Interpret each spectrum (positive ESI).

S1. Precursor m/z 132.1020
moz = 44.0497 abundance = 6 id = C2H6N+ (loss of C4H8O2);
moz = 72.9373 abundance = 7;
moz = 86.0965 abundance = 100 id = C5H12N+ (loss of CH2O2);
moz = 87.0999 abundance = 4;
moz = 88.0041 abundance = 3;
moz = 89.9402 abundance = 4;
moz = 113.9632 abundance = 12
Result: Tentatively Leucine, CC(C)CC(N)C(=O)O or a related isomer (C6H13NO2, [M+H]+). The spectrum may be mixed. Retention 128 s. Energy setting: 30.
Candidates for C6H13NO2 [M+H]+, with the chance of each: Leucine, CC(C)CC(N)C(=O)O (0.61) | Isoleucine, CCC(C)C(N)C(=O)O (0.07) | none of these (0.32)

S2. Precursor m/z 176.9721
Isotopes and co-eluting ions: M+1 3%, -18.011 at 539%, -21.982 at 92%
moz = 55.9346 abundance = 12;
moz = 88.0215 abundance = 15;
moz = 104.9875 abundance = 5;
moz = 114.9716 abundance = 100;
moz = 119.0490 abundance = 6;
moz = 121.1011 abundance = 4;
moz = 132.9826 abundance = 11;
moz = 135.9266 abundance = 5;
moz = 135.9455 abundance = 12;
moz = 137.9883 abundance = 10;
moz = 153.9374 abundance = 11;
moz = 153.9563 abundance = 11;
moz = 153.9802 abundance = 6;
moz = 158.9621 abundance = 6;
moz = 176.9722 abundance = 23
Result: Reads as inorganic or metal-containing ion. Retention 128 s. Energy setting: 30.

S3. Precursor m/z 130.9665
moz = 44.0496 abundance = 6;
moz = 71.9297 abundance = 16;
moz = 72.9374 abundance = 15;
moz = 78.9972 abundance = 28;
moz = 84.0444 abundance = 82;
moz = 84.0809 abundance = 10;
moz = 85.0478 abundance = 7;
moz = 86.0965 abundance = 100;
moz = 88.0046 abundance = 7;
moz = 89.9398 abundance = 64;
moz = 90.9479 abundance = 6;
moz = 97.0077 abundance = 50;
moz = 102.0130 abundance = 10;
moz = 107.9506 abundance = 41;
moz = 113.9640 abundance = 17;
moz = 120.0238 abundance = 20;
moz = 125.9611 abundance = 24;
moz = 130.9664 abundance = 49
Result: No confident match or formula. Retention 128 s. Energy setting: 30.

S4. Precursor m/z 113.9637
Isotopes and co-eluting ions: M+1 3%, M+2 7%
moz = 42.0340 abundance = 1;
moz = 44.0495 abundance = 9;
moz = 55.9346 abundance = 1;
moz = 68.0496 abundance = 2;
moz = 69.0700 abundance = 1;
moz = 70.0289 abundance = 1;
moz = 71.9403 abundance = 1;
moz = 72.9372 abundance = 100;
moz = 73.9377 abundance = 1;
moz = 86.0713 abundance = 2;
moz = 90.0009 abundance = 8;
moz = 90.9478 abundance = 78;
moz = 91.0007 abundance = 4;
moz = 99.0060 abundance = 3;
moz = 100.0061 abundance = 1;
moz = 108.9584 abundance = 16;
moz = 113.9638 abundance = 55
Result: Likely iron adduct ion: FeC2H4NO+. Retention 128 s. Energy setting: 30.

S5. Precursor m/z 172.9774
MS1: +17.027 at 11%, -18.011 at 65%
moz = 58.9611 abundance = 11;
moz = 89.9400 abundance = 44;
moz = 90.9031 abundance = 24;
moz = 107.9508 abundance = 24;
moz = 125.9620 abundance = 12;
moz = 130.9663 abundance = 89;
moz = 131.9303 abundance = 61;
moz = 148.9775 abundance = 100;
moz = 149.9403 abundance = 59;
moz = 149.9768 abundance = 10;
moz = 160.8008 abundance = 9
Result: Reads as inorganic or metal-containing ion. Retention 128 s. Energy setting: 30.

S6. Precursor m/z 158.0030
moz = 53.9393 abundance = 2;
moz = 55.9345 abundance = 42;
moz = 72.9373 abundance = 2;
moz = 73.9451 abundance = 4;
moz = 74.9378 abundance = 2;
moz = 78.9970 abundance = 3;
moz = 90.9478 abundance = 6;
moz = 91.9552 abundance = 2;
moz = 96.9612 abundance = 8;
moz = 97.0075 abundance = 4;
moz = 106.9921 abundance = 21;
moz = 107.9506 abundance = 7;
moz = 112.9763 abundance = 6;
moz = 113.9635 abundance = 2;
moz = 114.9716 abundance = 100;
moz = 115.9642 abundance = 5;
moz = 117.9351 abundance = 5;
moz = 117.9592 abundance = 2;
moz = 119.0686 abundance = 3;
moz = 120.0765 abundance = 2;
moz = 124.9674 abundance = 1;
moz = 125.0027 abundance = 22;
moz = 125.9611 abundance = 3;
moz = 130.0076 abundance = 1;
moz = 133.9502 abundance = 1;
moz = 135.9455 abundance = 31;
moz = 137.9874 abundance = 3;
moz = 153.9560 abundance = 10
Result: Reads as inorganic or metal-containing ion. Retention 129 s. Energy setting: 30.

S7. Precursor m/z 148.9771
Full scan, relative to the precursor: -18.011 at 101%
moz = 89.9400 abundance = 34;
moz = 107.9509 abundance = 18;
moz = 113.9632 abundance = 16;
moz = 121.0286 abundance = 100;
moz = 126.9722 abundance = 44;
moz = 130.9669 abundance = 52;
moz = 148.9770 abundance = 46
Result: Likely iron adduct ion: FeC3H6N2Na+. Retention 129 s. Energy setting: 30.

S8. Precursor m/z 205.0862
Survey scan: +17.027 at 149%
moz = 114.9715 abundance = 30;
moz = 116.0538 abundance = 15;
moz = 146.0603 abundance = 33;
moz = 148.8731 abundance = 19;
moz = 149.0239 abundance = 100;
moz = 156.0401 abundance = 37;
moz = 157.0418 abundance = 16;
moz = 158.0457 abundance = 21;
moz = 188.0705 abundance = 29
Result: Tentative composition C12H13O3+. Much of the strong signal is not assigned to this ion. Retention 129 s. Energy setting: 30.

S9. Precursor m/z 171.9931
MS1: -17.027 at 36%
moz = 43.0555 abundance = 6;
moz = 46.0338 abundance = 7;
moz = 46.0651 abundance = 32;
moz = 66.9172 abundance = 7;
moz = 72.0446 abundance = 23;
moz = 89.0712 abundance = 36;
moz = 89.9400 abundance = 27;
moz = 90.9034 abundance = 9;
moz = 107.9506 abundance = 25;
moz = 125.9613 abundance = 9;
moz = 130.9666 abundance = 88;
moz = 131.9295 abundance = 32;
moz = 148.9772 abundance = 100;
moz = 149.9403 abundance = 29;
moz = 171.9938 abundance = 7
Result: Reads as inorganic or metal-containing ion. Retention 129 s. Energy setting: 30.

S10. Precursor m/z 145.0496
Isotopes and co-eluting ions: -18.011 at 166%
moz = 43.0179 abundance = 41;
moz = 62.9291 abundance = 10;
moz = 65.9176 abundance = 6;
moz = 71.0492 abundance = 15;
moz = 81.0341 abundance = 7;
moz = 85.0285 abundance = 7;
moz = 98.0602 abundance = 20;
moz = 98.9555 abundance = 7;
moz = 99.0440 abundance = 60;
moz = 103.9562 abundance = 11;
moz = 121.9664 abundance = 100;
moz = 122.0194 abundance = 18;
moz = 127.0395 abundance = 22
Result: Ion formula C6H9O4+; adduct and structure open. Much of the strong signal is not assigned to this ion. Retention 129 s. Energy setting: 30.

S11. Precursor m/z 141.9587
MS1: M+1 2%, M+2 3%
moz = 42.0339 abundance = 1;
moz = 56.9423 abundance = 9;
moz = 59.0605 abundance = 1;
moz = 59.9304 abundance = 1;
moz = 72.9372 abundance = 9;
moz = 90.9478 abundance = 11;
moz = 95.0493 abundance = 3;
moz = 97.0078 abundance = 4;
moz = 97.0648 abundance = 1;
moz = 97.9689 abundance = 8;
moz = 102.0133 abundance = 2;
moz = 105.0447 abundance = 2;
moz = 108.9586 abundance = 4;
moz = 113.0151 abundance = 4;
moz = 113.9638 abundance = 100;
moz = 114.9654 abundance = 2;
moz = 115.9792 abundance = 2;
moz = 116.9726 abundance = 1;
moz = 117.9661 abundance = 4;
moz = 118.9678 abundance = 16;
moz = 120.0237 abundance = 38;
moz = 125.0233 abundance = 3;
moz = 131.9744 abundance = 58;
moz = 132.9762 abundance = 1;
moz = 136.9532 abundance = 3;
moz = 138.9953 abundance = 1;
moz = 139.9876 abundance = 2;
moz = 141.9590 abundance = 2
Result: Reads as inorganic or metal-containing ion. Retention 129 s. Energy setting: 30.

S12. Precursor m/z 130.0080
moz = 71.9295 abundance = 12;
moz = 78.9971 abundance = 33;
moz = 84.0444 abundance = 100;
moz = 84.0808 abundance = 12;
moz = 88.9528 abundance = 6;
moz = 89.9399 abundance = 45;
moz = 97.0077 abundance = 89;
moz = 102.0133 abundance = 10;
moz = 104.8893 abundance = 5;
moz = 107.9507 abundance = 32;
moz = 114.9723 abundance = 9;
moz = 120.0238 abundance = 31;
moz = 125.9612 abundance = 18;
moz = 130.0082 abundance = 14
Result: Likely aluminium adduct ion: AlC3H5NO3+. The spectrum may be mixed. Retention 129 s. Energy setting: 30.

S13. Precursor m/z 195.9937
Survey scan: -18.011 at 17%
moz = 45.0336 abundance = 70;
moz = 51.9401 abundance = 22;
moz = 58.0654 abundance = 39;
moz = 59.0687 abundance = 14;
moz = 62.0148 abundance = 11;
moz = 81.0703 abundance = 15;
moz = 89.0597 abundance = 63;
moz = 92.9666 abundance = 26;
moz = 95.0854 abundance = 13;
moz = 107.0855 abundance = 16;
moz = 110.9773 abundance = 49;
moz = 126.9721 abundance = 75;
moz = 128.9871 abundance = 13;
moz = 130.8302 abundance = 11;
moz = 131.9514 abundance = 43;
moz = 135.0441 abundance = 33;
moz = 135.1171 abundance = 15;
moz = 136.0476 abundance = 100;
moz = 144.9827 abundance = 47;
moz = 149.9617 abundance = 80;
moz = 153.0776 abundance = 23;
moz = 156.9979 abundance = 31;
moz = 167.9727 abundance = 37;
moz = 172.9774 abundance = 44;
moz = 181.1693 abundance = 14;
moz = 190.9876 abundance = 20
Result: Reads as inorganic or metal-containing ion. A better scan would help confirm this. Retention 130 s. Energy setting: 30.

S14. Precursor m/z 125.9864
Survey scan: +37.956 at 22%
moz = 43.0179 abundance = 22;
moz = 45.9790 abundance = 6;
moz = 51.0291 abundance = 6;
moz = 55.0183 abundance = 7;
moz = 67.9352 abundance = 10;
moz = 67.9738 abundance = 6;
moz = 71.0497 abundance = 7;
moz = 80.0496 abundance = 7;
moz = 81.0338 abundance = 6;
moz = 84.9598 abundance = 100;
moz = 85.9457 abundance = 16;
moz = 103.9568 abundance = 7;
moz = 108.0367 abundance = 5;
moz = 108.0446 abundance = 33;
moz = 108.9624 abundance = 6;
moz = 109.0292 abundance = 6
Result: Reads as inorganic or metal-containing ion. Retention 130 s. Energy setting: 30.

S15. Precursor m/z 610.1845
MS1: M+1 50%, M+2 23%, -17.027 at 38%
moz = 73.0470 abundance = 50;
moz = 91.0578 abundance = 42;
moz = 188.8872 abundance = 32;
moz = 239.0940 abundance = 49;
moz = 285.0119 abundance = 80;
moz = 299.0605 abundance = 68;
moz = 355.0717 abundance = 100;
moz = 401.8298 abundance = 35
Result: Reads as siloxane background ion. Retention 130 s. Energy setting: 30.

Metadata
Mass spectrometer: Thermo Orbitrap Exploris 120
Treatment: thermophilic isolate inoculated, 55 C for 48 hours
Group: thermophile
Method: positive ion mode
Material: sterilized milk culture
Strain: isolate CR2
Run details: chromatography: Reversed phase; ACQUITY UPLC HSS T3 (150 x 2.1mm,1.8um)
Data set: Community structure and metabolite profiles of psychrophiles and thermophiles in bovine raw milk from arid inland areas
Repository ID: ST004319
